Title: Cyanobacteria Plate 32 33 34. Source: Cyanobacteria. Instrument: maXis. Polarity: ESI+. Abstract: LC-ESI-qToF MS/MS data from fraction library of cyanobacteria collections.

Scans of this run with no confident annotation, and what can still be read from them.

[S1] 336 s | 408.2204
(222.0943 100) C12H16NOS+
(152.0529 90)
(166.0683 88)
(178.0684 80)
(182.0625 61) C9H12NOS+
(406.2037 56)
(153.0604 52)
(168.0482 51)
(220.0785 47) C12H14NOS+
(208.0784 34)
(408.2198 33) precursor
(140.0510 32)
(390.2083 32) C22H32NO3S+ (loss of H2O)
(276.1058 32) C15H18NO2S+
Identity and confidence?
Ion formula probably C22H34NO4S+. Another ion of the same compound would help confirm this. Confidence 0.77.

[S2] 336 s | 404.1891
(178.0688 100)
(166.0681 98)
(152.0530 90)
(220.0800 76) C12H14NOS+
(238.0897 67) C12H16NO2S+
(356.1679 67) C21H26NO2S+ (loss of CH4O2)
(276.1051 55) C15H18NO2S+
(153.0605 54)
(192.0848 52) C11H14NS+
(182.0638 49) C9H12NOS+
(222.0948 48) C12H16NOS+
(388.1982 43)
(179.0753 39) C10H13NS+•
(161.0950 39) C11H13O+
Which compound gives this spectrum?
Ion formula probably C22H30NO4S+. Confidence 0.52.

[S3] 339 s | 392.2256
(392.2250 100) precursor
(390.2090 81)
(166.0686 53)
(376.2293 43)
(374.2143 41) C22H32NO2S+ (loss of H2O)
(178.0693 37)
(372.1966 28)
(152.0533 27)
(280.1354 21) C15H22NO2S+
(250.1255 20) C14H20NOS+
(358.1820 20) C21H28NO2S+ (loss of CH6O)
(342.1873 20) C21H28NOS+ (loss of CH6O2)
(358.2193 19)
(97.0112 18) C5H5S+
What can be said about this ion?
Ion formula probably C22H34NO3S+. Confidence 0.77.

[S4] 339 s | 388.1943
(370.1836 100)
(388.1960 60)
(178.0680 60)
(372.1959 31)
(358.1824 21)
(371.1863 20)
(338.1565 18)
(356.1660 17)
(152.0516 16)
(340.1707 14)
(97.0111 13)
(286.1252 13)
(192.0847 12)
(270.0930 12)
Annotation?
Neutral losses: H2O to 370.1836, CH2O to 358.1824, CH4O to 356.1660.

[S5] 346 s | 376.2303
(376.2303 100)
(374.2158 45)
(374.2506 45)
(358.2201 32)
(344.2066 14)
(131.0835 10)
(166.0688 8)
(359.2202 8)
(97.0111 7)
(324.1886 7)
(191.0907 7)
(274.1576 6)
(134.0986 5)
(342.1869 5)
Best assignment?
Neutral losses: H2O to 358.2201.

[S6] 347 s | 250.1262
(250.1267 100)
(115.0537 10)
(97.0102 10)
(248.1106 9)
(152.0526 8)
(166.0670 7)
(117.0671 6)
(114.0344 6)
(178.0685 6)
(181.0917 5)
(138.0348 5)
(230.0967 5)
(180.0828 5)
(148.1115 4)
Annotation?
Tentative formulas, best first: C14H20NOS+ (63% of fragment height). By mass alone: 148.1115 C10H14N+, 115.0537 C9H7+.

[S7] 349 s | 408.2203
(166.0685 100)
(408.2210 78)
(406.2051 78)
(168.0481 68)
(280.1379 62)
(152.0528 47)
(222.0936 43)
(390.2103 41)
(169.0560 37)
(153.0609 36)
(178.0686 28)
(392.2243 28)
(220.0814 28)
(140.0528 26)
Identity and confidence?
Tentative formulas, best first: C22H34NO4S+ (92% of fragment height). The first would be C22H33NO4S as [M+H]+. If C22H34NO4S+: fragment formulas: 390.2103 C22H32NO3S+, 280.1379 C15H22NO2S+, 222.0936 C12H16NOS+. Neutral losses: H2O to 390.2103.

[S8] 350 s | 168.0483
(168.0482 100)
(126.0012 14) C5H4NOS+ (loss of C3H6)
(124.0225 10) C6H6NS+ (loss of C2H4O)
(153.0248 9) C7H7NOS+•
(127.0106 4)
(124.0899 4)
(125.0307 3)
(140.0538 3)
(166.0955 2)
(129.0023 2)
(98.0056 2) C4H4NS+ (loss of C4H6O)
(106.0682 2)
(166.0289 2)
(155.0175 1)
What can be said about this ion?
C8H10NOS+; most likely C8H9NOS as [M+H]+. No structure assigned. Class: Azoles. Confidence 0.76.
Chance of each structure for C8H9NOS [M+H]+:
  2-(2-methylcyclopropyl)-1,3-thiazole-5-carbaldehyde, CC1CC1c1ncc(C=O)s1 18%
  2-(2-methylcyclopropyl)-1,3-thiazole-4-carbaldehyde, CC1CC1c1nc(C=O)cs1 4%
  2-(cyclopropylmethyl)-1,3-thiazole-5-carbaldehyde, O=Cc1cnc(CC2CC2)s1 3%
  none of these 75%

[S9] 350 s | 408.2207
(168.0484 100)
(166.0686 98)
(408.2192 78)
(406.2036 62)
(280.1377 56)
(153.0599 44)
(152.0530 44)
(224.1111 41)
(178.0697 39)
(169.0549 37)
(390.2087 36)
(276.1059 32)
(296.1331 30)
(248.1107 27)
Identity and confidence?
Tentative formulas, best first: C22H34NO4S+ (87% of fragment height). The first would be C22H33NO4S as [M+H]+. If C22H34NO4S+: peaks explained: 390.2087 C22H32NO3S+, 296.1331 C15H22NO3S+, 280.1377 C15H22NO2S+, 276.1059 C15H18NO2S+, 248.1107 C14H18NOS+. Neutral losses: H2O to 390.2087.

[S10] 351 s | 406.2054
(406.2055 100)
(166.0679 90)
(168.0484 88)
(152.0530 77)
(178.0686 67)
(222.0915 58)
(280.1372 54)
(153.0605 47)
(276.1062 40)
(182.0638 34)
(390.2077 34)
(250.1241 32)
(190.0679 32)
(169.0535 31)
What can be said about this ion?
Tentative formulas, best first: C22H32NO4S+ (92% of fragment height). The first would be C22H31NO4S as [M+H]+. If C22H32NO4S+: fragment formulas: 280.1372 C15H22NO2S+, 276.1062 C15H18NO2S+, 250.1241 C14H20NOS+, 222.0915 C15H12NO+, 190.0679 C11H12NS+, 182.0638 C9H12NOS+.

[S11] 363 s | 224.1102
(224.1105 100)
(208.0787 23)
(180.0836 16)
(99.0259 14) C5H7S+
(154.0677 13)
(114.0390 12)
(222.0940 10)
(153.0583 9)
(206.1025 9)
(109.0640 9) C7H9O+
(196.0748 9)
(97.0111 7) C5H5S+
(139.0490 7)
(152.0525 7)
What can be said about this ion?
C12H18NOS+; most likely C12H17NOS as [M+H]+. No structure assigned. Confidence 0.76.

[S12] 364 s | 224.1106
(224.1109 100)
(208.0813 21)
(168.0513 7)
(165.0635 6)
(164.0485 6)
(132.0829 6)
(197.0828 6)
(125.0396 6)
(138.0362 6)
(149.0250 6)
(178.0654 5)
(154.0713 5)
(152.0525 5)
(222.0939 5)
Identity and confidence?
Ion formula probably C12H18NOS+. This scan alone may not settle the call.

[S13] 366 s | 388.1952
(388.1952 100) precursor
(178.0692 47)
(356.1691 16) C21H26NO2S+ (loss of CH4O)
(370.1844 14) C22H28NO2S+ (loss of H2O)
(97.0107 13) C5H5S+
(152.0527 10)
(163.0456 5) C9H9NS+•
(338.1584 5) C21H24NOS+ (loss of CH6O2)
(246.0942 5) C14H16NOS+
(192.0838 4) C11H14NS+
(357.1709 4)
(149.0299 4)
(179.0741 4)
(270.0970 3)
What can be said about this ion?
Ion formula probably C22H30NO3S+. Confidence 0.59.

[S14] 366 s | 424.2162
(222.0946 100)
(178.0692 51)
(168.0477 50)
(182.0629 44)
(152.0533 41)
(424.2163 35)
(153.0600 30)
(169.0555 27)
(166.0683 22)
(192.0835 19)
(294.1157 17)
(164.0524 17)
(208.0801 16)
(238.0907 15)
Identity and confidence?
Tentative formulas, best first: C22H34NO5S+ (96% of fragment height). The first would be C22H33NO5S as [M+H]+. If C22H34NO5S+: main product ions: 294.1157 C15H20NO3S+, 238.0907 C12H16NO2S+, 222.0946 C12H16NOS+, 192.0835 C11H14NS+, 182.0629 C9H12NOS+, 164.0524 C9H10NS+.

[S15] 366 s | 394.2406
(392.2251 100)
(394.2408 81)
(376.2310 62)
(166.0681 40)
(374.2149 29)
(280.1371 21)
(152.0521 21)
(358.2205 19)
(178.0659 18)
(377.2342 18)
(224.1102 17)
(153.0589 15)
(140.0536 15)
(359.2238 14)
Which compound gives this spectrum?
Tentative formulas, best first: C22H36NO3S+ (76% of fragment height). If C22H36NO3S+: peaks explained: 376.2310 C22H34NO2S+, 358.2205 C22H32NOS+, 280.1371 C15H22NO2S+. Neutral losses: H2O to 376.2310, 2 H2O to 358.2205.

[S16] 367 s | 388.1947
(388.1942 100) precursor
(178.0687 41)
(356.1670 18) C21H26NO2S+ (loss of CH4O)
(370.1833 15) C22H28NO2S+ (loss of H2O)
(97.0102 10) C5H5S+
(152.0527 10)
(179.0730 6)
(246.0944 5) C14H16NOS+
(338.1570 5) C21H24NOS+ (loss of CH6O2)
(371.1863 5)
(163.0453 4) C9H9NS+•
(166.0682 4)
(286.1268 4) C17H20NOS+
(357.1728 4)
Best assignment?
Ion formula probably C22H30NO3S+. Confidence 0.59.

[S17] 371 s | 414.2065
(168.0480 100)
(166.0680 32)
(296.1303 30)
(169.0540 23)
(153.0610 17)
(280.1352 16)
(138.0364 14)
(181.0930 12) C10H15NS+•
(152.0531 11)
(310.1116 10)
(250.1259 10) C14H20NOS+
(224.1114 10)
(167.0733 8)
(180.0846 7)
Best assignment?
Ion formula probably C22H33NNaO3S+. Another ion of the same compound would help confirm this. Confidence 0.71.

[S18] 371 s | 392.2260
(392.2252 100) precursor
(376.2288 58)
(390.2096 43)
(166.0688 42)
(182.0640 35) C9H12NOS+
(374.2147 29) C22H32NO2S+ (loss of H2O)
(358.2191 29)
(178.0687 28)
(152.0528 24)
(140.0529 23)
(224.1098 16)
(97.0115 15) C5H5S+
(280.1371 15) C15H22NO2S+
(262.1271 13) C15H20NOS+
What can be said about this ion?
Ion formula probably C22H34NO3S+. Confidence 0.77.

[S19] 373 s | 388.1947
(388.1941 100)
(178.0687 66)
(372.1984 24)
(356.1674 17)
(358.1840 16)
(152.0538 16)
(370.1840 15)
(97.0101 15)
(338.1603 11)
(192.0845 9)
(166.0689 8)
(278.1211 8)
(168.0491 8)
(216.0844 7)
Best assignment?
Tentative formulas, best first: C22H30NO3S+ (87% of fragment height). The first would be C22H29NO3S as [M+H]+. If C22H30NO3S+: fragment formulas: 370.1840 C22H28NO2S+, 358.1840 C21H28NO2S+, 356.1674 C21H26NO2S+, 278.1211 C15H20NO2S+, 216.0844 C13H14NS+, 192.0845 C11H14NS+, 97.0101 C5H5S+. Neutral losses: H2O to 370.1840, CH2O to 358.1840, CH4O to 356.1674.

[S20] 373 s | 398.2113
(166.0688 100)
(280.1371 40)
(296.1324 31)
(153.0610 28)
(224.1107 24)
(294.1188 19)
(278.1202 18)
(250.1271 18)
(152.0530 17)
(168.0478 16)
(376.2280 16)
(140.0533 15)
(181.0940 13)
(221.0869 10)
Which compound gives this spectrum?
Tentative formulas, best first: C19H32N3O4S+ (80% of fragment height).

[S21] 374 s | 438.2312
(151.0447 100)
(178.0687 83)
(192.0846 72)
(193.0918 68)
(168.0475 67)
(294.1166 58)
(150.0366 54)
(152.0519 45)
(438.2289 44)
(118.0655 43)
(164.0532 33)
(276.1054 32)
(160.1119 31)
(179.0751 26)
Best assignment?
Tentative formulas, best first: C23H36NO5S+ (93% of fragment height). The first would be C23H35NO5S as [M+H]+. If C23H36NO5S+: fragments: 294.1166 C15H20NO3S+, 276.1054 C15H18NO2S+, 192.0846 C11H14NS+, 164.0532 C9H10NS+, 160.1119 C11H14N+, 150.0366 C8H8NS+, 118.0655 C8H8N+.

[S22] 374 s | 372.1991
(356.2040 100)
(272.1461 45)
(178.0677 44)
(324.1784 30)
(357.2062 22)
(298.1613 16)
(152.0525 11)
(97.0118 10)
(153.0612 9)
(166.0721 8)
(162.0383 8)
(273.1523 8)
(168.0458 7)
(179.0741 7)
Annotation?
Tentative formulas, best first: C22H30NO2S+ (66% of fragment height).

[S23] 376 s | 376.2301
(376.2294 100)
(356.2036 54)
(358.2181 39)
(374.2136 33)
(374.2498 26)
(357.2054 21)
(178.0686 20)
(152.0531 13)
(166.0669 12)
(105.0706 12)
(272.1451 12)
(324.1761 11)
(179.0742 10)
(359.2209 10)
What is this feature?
Tentative formulas, best first: C22H34NO2S+ (67% of fragment height). Neutral losses: H2O to 358.2181. By mass alone: 105.0706 C8H9+.

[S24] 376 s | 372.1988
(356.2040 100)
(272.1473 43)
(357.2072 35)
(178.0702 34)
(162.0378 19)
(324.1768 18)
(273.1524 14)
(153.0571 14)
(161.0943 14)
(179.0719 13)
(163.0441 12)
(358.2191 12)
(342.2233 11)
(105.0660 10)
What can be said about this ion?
No annotation.

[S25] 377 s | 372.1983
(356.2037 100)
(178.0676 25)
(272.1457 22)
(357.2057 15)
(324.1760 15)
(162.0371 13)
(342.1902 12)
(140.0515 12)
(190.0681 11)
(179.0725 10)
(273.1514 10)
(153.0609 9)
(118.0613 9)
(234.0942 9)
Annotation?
Tentative formulas, best first: C22H30NO2S+ (78% of fragment height).

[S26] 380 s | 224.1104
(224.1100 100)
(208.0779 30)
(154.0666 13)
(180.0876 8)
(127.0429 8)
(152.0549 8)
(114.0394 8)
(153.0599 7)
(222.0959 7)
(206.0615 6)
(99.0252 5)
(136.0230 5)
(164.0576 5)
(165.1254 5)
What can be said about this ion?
Ion formula probably C12H18NOS+.

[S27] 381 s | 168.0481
(168.0480 100)
(153.0238 21) C7H7NOS+•
(126.0015 15) C5H4NOS+ (loss of C3H6)
(124.0216 12) C6H6NS+ (loss of C2H4O)
(127.0072 9)
(98.0055 8) C4H4NS+ (loss of C4H6O)
(125.0279 7)
(124.0859 6)
(127.9981 4)
(99.0126 4)
(106.0661 4) C7H8N+ (loss of CH2OS)
(107.0755 4)
(100.0219 3) C4H6NS+ (loss of C4H4O)
(94.0637 3)
Which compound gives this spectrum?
C8H10NOS+; most likely C8H9NOS as [M+H]+. No structure assigned. Class: Azoles. Confidence 0.75.
Chance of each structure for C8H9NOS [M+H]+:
  2-(2-methylcyclopropyl)-1,3-thiazole-5-carbaldehyde, CC1CC1c1ncc(C=O)s1 17%
  2-(2-methylcyclopropyl)-1,3-thiazole-4-carbaldehyde, CC1CC1c1nc(C=O)cs1 4%
  2-(cyclopropylmethyl)-1,3-thiazole-5-carbaldehyde, O=Cc1cnc(CC2CC2)s1 3%
  none of these 76%

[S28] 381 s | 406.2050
(166.0680 100)
(169.0553 71) C8H11NOS+•
(280.1375 70) C15H22NO2S+
(168.0478 61)
(152.0534 56)
(224.1101 44)
(153.0602 39)
(310.1112 34) C15H20NO4S+ (loss of C7H12)
(406.2029 32) precursor
(178.0694 28)
(404.2276 22)
(140.0520 21)
(208.0804 21)
(281.1395 17)
What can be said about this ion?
C22H32NO4S+; most likely C22H31NO4S as [M+H]+. No structure assigned. Confidence 0.74.

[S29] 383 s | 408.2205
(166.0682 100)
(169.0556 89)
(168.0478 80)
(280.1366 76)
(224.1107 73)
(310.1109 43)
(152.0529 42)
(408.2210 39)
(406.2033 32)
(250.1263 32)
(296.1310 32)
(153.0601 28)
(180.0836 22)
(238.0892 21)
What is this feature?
Tentative formulas, best first: C22H34NO4S+ (100% of fragment height). The first would be C22H33NO4S as [M+H]+. If C22H34NO4S+: assigned ions: 310.1109 C15H20NO4S+, 296.1310 C15H22NO3S+, 280.1366 C15H22NO2S+, 250.1263 C14H20NOS+, 238.0892 C12H16NO2S+.
